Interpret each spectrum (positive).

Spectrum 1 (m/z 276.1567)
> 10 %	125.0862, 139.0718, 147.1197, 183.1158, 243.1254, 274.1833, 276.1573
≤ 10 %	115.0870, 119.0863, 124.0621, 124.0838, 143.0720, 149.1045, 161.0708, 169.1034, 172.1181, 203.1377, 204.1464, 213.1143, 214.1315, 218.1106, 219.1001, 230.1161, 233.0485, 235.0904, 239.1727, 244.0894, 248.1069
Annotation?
Neutral losses: C2H6O to 230.1161. Small ions: 172.1181 C6H14N5O+, 119.0863 C9H11+, 115.0870 C5H11N2O+. Observed at 3.1 min.

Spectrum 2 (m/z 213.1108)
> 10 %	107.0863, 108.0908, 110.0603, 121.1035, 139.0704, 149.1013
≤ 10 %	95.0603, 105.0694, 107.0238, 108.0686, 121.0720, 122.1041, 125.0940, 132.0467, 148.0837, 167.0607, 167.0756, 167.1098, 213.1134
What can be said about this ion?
Tentative composition C11H17O4+. Estimated probability 0.56. Observed at 3.1 min.
Peaks: 213.1134 = precursor; 107.0863 = C8H11+ (loss of C3H6O4); 105.0694 = C8H9+ (loss of C3H8O4)

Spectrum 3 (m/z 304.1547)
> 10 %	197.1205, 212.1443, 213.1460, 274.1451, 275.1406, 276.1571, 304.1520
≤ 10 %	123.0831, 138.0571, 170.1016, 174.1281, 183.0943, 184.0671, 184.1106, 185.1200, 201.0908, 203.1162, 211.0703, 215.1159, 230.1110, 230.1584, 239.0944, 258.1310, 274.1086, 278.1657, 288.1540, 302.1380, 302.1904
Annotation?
Tentative composition C17H22NO4+. Estimated probability 0.61. Observed at 3.3 min.
Peaks: 304.1520 = precursor; 274.1451 = C16H20NO3+ (loss of CH2O); 274.1086 = C15H16NO4+ (loss of C2H6); 212.1443 = C15H18N+ (loss of C2H4O4); 201.0908 = C13H13O2+ (loss of C4H9NO2); 197.1205 = C14H15N+•; 174.1281 = C12H16N+ (loss of C5H6O4)

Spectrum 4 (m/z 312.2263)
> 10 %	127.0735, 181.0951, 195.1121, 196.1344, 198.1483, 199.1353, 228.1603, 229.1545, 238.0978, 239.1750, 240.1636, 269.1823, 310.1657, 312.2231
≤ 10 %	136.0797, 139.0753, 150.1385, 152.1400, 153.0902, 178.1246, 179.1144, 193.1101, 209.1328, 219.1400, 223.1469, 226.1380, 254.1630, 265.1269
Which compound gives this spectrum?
Ranked ion formulas (unconfirmed): C16H30N3O3+ (64% of fragment height). Observed at 3.3 min.

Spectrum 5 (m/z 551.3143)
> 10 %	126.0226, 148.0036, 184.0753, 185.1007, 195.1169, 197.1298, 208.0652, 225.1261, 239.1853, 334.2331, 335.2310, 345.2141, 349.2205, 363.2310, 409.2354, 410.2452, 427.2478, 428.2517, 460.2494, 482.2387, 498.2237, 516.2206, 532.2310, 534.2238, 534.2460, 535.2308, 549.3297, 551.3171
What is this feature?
Tentative composition C29H47N2O6S+. This scan alone may not settle the call. Estimated probability 0.71. Observed at 3.6 min.
Peaks: 551.3171 = precursor; 460.2494 = C26H38NO4S+ (loss of C3H9NO2); 427.2478 = C26H35O5+ (loss of C3H12N2OS); 363.2310 = C17H35N2O4S+ (loss of C12H12O2); 349.2205 = C21H33O2S+; 335.2310 = C19H31N2O3+; 208.0652 = C10H12N2OS+•; 184.0753 = C12H10NO+; 126.0226 = C2H8NO3S+

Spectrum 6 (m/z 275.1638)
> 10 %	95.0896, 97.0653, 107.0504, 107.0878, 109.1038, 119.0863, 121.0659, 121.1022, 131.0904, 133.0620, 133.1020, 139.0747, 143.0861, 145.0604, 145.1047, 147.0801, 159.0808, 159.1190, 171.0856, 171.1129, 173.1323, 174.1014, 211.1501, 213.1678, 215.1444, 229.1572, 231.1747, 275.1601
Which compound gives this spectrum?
Composition C17H23O3+; not identified further. Observed at 3.7 min.

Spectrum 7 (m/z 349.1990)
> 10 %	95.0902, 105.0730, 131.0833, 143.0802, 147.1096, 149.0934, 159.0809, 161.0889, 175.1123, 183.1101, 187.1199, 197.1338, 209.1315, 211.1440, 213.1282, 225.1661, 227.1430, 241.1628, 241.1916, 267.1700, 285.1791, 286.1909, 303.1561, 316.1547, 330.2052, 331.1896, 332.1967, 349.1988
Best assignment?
C20H29O5+; most likely C20H28O5 as [M+H]+. No structure assigned. Some main peaks are unassigned, so the spectrum may be mixed. Observed at 3.7 min.

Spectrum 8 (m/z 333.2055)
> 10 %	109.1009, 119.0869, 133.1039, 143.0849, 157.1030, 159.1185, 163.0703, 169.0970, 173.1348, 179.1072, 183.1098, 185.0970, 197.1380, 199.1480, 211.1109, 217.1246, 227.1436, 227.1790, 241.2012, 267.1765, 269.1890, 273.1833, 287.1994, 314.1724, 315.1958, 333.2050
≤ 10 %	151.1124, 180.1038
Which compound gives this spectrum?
C20H29O4+; most likely C20H28O4 as [M+H]+. No structure assigned. Observed at 4.1 min.

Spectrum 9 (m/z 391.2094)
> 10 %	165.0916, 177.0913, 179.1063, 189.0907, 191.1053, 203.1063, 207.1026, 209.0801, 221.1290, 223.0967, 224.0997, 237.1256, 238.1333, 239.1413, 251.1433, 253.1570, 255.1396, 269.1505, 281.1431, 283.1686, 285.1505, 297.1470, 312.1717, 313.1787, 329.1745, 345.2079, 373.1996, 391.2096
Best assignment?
C22H31O6+; most likely C22H30O6 as [M+H]+. No structure assigned. Class: Prenol lipids. Estimated probability 0.84. Observed at 4.2 min.
Peaks: 391.2096 = precursor; 373.1996 = C22H29O5+ (loss of H2O); 345.2079 = C21H29O4+ (loss of CH2O2); 329.1745 = C20H25O4+ (loss of C2H6O2); 313.1787 = C20H25O3+ (loss of C2H6O3); 312.1717 = C20H24O3+•; 297.1470 = C19H21O3+ (loss of C3H10O3); 283.1686 = C19H23O2+ (loss of C3H8O4); 255.1396 = C17H19O2+ (loss of C5H12O4); 253.1570 = C18H21O+ (loss of C4H10O5); 239.1413 = C17H19O+ (loss of C5H12O5); 223.0967 = C12H15O4+ (loss of C10H16O2); 209.0801 = C11H13O4+ (loss of C11H18O2); 207.1026 = C12H15O3+ (loss of C10H16O3); 203.1063 = C13H15O2+ (loss of C9H16O4); 191.1053 = C12H15O2+; 189.0907 = C12H13O2+; 179.1063 = C11H15O2+; 177.0913 = C11H13O2+; 165.0916 = C10H13O2+
Ranked candidates for C22H30O6 [M+H]+: Neoquassin, COC1=CC(C)C2CC3OC(O)CC4C(C)=C(OC)C(=O)C(C2(C)C1=O)C34C: 47%; COC1=CC(C)C2CC(O)C3(C)C(CC=O)C(C)=C(OC)C(=O)C3C2(C)C1=O: 10%; none of these: 43%

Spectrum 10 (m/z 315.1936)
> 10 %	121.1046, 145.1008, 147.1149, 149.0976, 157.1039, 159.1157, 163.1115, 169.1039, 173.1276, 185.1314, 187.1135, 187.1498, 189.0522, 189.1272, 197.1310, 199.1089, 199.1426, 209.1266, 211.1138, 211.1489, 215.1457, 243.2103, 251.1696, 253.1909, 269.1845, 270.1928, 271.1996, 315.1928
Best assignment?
Composition C20H27O3+; not identified further. Some main peaks are unassigned, so the spectrum may be mixed. Observed at 4.4 min.

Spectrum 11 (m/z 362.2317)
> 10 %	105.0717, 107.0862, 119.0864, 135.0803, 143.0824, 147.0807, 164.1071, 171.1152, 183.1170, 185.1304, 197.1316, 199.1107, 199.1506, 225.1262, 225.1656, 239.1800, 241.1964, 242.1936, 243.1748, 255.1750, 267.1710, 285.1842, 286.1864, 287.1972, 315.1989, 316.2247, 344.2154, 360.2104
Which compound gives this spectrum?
C21H32NO4+; most likely C21H31NO4 as [M+H]+. No structure assigned. Estimated probability 0.82. Observed at 4.4 min.
Peaks: 316.2247 = C20H30NO2+ (loss of CH2O2); 285.1842 = C19H25O2+ (loss of C2H7NO2); 255.1750 = C18H23O+ (loss of C3H9NO3); 243.1748 = C17H23O+ (loss of C4H9NO3); 241.1964 = C18H25+ (loss of C3H7NO4); 239.1800 = C18H23+ (loss of C3H9NO4); 199.1107 = C14H15O+ (loss of C7H17NO3); 197.1316 = C15H17+ (loss of C6H15NO4); 183.1170 = C14H15+ (loss of C7H17NO4); 164.1071 = C10H14NO+ (loss of C11H18O3); 147.0807 = C10H11O+; 135.0803 = C9H11O+; 119.0864 = C9H11+; 107.0862 = C8H11+

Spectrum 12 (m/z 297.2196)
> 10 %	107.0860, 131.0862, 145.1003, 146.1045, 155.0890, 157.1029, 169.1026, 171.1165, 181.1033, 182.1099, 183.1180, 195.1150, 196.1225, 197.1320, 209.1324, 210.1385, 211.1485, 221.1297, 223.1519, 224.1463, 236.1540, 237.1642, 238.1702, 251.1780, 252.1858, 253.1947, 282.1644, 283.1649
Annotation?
Tentative composition C21H29O+. Estimated probability 0.54. Observed at 4.4 min.
Peaks: 253.1947 = C19H25+ (loss of C2H4O); 252.1858 = C19H24+•; 251.1780 = C19H23+ (loss of C2H6O); 237.1642 = C18H21+ (loss of C3H8O); 211.1485 = C16H19+ (loss of C5H10O); 209.1324 = C16H17+ (loss of C5H12O); 197.1320 = C15H17+ (loss of C6H12O); 183.1180 = C14H15+ (loss of C7H14O); 182.1099 = C14H14+•; 171.1165 = C13H15+ (loss of C8H14O); 145.1003 = C11H13+ (loss of C10H16O); 131.0862 = C10H11+ (loss of C11H18O); 107.0860 = C8H11+ (loss of C13H18O)

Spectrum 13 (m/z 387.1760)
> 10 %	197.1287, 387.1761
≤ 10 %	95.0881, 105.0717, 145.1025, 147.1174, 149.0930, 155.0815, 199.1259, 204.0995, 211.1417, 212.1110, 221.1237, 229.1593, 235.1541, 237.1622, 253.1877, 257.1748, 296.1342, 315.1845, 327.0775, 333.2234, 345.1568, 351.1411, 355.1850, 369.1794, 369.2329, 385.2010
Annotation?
C20H28NaO6+; most likely C20H28O6 as [M+Na]+. No structure assigned. Observed at 4.4 min.

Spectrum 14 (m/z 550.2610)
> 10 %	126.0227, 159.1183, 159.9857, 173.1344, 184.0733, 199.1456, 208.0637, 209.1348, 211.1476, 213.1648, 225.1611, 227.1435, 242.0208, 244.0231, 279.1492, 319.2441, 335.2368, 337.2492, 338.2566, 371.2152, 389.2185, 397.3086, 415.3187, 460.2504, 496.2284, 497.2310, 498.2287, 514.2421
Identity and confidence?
Neutral losses: 2 H2O to 514.2421, 3 H2O to 496.2284. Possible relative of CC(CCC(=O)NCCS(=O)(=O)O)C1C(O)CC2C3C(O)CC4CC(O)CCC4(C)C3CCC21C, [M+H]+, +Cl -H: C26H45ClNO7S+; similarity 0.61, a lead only. Observed at 4.5 min.

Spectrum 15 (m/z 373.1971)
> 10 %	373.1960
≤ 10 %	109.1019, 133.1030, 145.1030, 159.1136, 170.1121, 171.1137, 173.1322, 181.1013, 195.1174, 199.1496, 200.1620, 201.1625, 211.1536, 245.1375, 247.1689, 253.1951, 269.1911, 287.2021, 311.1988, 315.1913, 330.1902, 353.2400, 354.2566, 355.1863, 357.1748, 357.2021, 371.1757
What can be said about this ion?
Composition C20H30NaO5+; not identified further. Estimated probability 0.97. Observed at 4.5 min.
Peaks: 373.1960 = precursor; 355.1863 = C20H28NaO4+ (loss of H2O); 315.1913 = C18H28NaO3+ (loss of C2H2O2); 311.1988 = C19H28NaO2+ (loss of CH2O3); 287.2021 = C19H27O2+ (loss of CH3NaO3); 269.1911 = C19H25O+ (loss of CH5NaO4); 253.1951 = C19H25+ (loss of CH5NaO5); 247.1689 = C16H23O2+ (loss of C4H7NaO3); 195.1174 = C15H15+ (loss of C5H15NaO5); 181.1013 = C14H13+ (loss of C6H17NaO5); 173.1322 = C13H17+; 109.1019 = C8H13+
Ranked candidates for C20H30O5 [M+Na]+: Andrographolide, C=C1CCC2C(C)(CO)C(O)CCC2(C)C1CC=C1C(=O)OCC1O: 28%; CC12CCC3C(C)(CO)C(O)CCC3(C)C1CC(C1=CCOC1=O)O2: 10%; none of these: 62%

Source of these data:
Source given for the study: animalia
MS platform: maXis
Preparation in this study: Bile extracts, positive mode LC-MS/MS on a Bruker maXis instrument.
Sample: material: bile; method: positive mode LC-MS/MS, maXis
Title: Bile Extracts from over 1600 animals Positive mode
Keywords: Bile Acids, Animals, Bile Salts
